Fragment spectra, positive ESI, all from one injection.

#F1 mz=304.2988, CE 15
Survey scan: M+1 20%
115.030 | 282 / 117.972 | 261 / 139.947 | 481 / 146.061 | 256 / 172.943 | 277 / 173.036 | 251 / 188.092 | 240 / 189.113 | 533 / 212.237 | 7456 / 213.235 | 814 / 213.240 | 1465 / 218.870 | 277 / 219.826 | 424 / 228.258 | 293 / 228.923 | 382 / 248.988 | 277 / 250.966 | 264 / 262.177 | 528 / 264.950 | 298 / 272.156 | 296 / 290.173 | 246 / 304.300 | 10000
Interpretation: [M]+ of C21H38N; a weak lead is Benzododecinium, CCCCCCCCCCCC[N+](C)(C)Cc1ccccc1 or something close to it. Likely class: Benzene and substituted derivatives. Eluted at 24.9 min.
Structure candidates for C21H38N [M]+, most likely first: Benzododecinium, CCCCCCCCCCCC[N+](C)(C)Cc1ccccc1 0.56; other 0.44
Peak assignments: 212.237 = C14H30N+; 304.300 = C21H38N+ precursor

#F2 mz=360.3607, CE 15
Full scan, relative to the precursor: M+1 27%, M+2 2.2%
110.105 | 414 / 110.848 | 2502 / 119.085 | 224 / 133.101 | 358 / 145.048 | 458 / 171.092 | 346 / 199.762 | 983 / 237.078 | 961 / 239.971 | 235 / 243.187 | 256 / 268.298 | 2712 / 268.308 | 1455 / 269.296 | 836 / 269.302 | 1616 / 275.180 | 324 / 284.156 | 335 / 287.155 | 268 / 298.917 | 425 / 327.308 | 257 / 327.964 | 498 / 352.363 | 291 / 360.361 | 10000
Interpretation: Tentative composition C25H46N+. Eluted at 24.6 min.

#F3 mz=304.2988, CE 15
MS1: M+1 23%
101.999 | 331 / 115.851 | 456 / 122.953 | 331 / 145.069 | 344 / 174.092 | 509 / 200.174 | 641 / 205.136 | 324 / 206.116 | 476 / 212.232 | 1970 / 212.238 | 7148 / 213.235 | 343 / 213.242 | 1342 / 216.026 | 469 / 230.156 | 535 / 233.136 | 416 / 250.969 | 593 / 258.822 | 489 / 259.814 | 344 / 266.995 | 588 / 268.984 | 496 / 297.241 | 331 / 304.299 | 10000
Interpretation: [M]+ of C21H38N; a weak lead is Benzododecinium, CCCCCCCCCCCC[N+](C)(C)Cc1ccccc1 or something close to it. Eluted at 24.4 min.
Structure candidates for C21H38N [M]+, most likely first: Benzododecinium, CCCCCCCCCCCC[N+](C)(C)Cc1ccccc1 0.24; other 0.76
Peak assignments: 212.238 = C14H30N+; 304.299 = C21H38N+ precursor

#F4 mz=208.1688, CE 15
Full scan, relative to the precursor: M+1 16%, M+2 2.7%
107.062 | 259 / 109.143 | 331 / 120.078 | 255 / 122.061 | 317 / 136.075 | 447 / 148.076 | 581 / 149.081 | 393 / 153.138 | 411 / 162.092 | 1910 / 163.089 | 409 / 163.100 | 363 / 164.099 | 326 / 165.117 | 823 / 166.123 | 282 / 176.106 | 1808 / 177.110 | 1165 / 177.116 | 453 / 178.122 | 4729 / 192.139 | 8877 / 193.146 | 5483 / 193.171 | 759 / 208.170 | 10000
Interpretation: Tentative composition C13H22NO+. Eluted at 24.7 min.
Structure candidates for C13H21NO [M+H]+, most likely first: CC(C)(C)c1ccc(O)c(C(C)(C)C)n1 (in silico) 0.13; other 0.87
Peak assignments: 136.075 = C8H10NO+; 178.122 = C11H16NO+; 192.139 = C12H18NO+; 193.146 = C12H19NO+•; 208.170 = C13H22NO+ precursor

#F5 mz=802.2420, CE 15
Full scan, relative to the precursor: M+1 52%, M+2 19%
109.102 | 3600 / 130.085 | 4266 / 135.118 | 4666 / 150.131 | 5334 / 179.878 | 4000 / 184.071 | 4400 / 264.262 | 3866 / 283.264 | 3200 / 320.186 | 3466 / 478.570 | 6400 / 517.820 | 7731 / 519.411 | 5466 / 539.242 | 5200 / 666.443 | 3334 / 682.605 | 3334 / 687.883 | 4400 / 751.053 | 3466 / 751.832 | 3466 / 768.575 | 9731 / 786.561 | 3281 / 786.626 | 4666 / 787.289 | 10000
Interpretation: Low-mass fragments fit 135.118 C10H15+, 109.102 C8H13+. Formula: undetermined. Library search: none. Eluted at 24.5 min.

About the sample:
MS platform: Waters SYNAPT G2-S
